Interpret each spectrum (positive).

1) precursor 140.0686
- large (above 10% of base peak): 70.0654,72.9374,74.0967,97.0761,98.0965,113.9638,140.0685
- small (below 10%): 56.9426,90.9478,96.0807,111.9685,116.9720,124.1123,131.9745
By mass alone: 96.0807 C6H10N+, 70.0654 C4H8N+. It comes off at 271 s.

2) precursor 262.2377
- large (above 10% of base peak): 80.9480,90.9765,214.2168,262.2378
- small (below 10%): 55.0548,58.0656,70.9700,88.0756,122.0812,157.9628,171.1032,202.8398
Ion formula C14H32NO3+; adduct and structure open. This scan alone may not settle the call. It comes off at 272 s.

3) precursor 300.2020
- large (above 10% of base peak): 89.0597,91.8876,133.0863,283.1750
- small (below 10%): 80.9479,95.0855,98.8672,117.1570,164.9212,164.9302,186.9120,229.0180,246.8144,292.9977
[M+NH4]+ of C12H26O7; a weak lead is Hexaethylene glycol, OCCOCCOCCOCCOCCOCCO or something close to it. This scan alone may not settle the call. It comes off at 273 s.
Chance of each structure for C12H26O7 [M+NH4]+: Hexaethylene glycol, OCCOCCOCCOCCOCCOCCO: 0.35; none of these: 0.65
Fragment ions: 283.1750 C12H27O7+ (loss of NH3); 133.0863 C6H13O3+; 95.0855 C7H11+; 89.0597 C4H9O2+

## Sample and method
Instrument: Q Exactive
Study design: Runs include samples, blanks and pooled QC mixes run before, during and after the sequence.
Run type: blank
Method: middle of sequence
Data set: Laboratory UC Berkeley Metabolomics
